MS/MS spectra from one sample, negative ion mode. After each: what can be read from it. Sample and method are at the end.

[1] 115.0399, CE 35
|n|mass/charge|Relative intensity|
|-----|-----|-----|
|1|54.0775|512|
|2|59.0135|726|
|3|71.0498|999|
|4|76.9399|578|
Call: Tentative composition C5H7O3-. (p = 0.89) The spectrum may be mixed. Elutes at 10.1 min.
Chance of each structure for C5H8O3 [M-H]-: 5-oxopentanoate, O=CCCCC(=O)O (0.25); 4-hydroxypent-2-enoic acid, CC(O)C=CC(=O)O (0.05); other (0.70)
Annotated peaks: 59.0135 = C2H3O2- (C3H4O lost); 71.0498 = C4H7O- (CO2 lost)

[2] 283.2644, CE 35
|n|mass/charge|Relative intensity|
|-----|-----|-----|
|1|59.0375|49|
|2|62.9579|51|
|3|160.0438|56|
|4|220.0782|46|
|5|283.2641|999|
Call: Tentative composition C18H35O2-. Elutes at 10.1 min.

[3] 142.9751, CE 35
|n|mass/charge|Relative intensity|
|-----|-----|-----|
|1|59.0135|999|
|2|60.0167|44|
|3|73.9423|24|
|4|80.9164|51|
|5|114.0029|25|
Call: Tentative composition C2H4ClO5-. This ion alone may not settle the call. (p = 0.61) The spectrum may be mixed. Elutes at 10.1 min.

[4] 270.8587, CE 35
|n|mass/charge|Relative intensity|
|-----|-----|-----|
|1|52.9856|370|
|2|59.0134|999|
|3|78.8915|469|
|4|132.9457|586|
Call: Likely inorganic or metal-containing ion. (p = 0.65). Elutes at 10.1 min.

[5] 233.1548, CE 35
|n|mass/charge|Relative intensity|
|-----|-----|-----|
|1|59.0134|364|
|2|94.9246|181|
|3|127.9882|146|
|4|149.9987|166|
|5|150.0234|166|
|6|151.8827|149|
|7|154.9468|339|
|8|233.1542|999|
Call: Tentative composition C15H21O2-. A better scan would help confirm this. Elutes at 10.2 min.

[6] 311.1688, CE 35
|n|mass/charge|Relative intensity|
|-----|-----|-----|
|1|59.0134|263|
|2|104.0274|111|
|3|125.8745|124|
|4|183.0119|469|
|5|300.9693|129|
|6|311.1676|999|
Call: Likely formula C17H28O3S ([M-H]-, ion C17H27O3S-). Likely class: Benzene and substituted derivatives. A better scan would help confirm this. (p = 0.89) The spectrum may be mixed. Elutes at 10.1 min.
Chance of each structure for C17H28O3S [M-H]-: 4-undecan-3-ylbenzenesulfonic acid, CCCCCCCCC(CC)c1ccc(S(=O)(=O)O)cc1 (0.05); C11-LAS, CCCCCCC(CCCC)c1ccc(S(=O)(=O)O)cc1 (0.05); 4-undecan-4-ylbenzenesulfonic acid, CCCCCCCC(CCC)c1ccc(S(=O)(=O)O)cc1 (in silico) (0.03); 4-undecylbenzenesulfonic acid, CCCCCCCCCCCc1ccc(S(=O)(=O)O)cc1 (0.03); other (0.84)
Annotated peaks: 59.0134 = C2H3O2-; 104.0274 = C7H4O-•; 183.0119 = C8H7O3S-; 311.1676 = C17H27O3S- (precursor)

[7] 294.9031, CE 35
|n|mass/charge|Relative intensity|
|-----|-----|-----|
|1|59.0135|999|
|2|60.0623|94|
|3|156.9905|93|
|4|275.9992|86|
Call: Reads as salt cluster ion (C4H6O8ClK2-). (p = 0.95). Elutes at 10.1 min.

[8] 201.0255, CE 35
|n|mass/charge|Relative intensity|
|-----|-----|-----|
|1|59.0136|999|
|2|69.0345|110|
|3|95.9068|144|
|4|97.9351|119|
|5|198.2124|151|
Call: Candidate ion formulas, none certain: C5H13O4S2- (54% of fragment height). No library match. Elutes at 10.1 min.

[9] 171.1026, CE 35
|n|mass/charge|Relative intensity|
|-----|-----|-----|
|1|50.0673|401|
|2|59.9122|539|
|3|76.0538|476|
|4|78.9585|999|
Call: Tentative composition C9H15O3-. A better scan would help confirm this. Some main peaks are unassigned, so the spectrum may be mixed. Elutes at 10.1 min.

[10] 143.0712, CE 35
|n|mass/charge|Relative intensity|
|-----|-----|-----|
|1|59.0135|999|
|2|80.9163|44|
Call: Likely formula C7H12O3 ([M-H]-, ion C7H11O3-). (p = 0.70) The spectrum may be mixed. Elutes at 10.1 min.
Annotated peaks: 59.0135 = C2H3O2- (C5H8O lost)

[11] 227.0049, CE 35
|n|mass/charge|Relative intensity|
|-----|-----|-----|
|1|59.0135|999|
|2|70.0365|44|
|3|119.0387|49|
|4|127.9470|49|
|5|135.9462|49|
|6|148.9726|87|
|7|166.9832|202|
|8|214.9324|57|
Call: Candidate ion formulas, none certain: C6H11O5S2- (35% of fragment height). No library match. The spectrum may be mixed. Elutes at 10.1 min.

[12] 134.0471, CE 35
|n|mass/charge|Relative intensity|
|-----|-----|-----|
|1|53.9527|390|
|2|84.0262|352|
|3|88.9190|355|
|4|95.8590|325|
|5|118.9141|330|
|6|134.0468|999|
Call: The ion is C5H4N5-. A better scan would help confirm this. Some main peaks are unassigned, so the spectrum may be mixed. Elutes at 10.1 min.

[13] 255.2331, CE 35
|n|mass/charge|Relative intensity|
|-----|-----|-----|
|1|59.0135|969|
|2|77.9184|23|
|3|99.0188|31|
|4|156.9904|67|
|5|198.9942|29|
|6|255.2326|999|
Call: Likely formula C16H32O2 ([M-H]-, ion C16H31O2-). (p = 0.73). Elutes at 10.1 min.
Chance of each structure for C16H32O2 [M-H]-: Tetradecyl acetate, CCCCCCCCCCCCCCOC(C)=O (0.19); tetradecan-2-yl acetate, CCCCCCCCCCCCC(C)OC(C)=O (0.04); other (0.77)
Annotated peaks: 59.0135 = C2H3O2-; 255.2326 = C16H31O2- (precursor)

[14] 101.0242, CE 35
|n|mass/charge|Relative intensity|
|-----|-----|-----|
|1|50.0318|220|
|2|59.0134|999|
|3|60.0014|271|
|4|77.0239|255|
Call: The ion is C4H5O3-. A better scan would help confirm this. (p = 0.94). Elutes at 10.1 min.
Annotated peaks: 59.0134 = C2H3O2- (C2H2O lost)

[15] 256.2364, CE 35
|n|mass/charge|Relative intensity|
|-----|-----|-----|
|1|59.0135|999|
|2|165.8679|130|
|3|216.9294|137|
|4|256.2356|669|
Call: The ion is C16H31O2-. What was isolated is the M+1 isotope of that ion. (p = 0.98). Elutes at 10.1 min.

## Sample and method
Source: Vibrio cholerae
Mass spectrometer: Thermo Fusion Orbitrap
Strain: N16961 background
Method: hilic neg
Material: bacterial cells
Run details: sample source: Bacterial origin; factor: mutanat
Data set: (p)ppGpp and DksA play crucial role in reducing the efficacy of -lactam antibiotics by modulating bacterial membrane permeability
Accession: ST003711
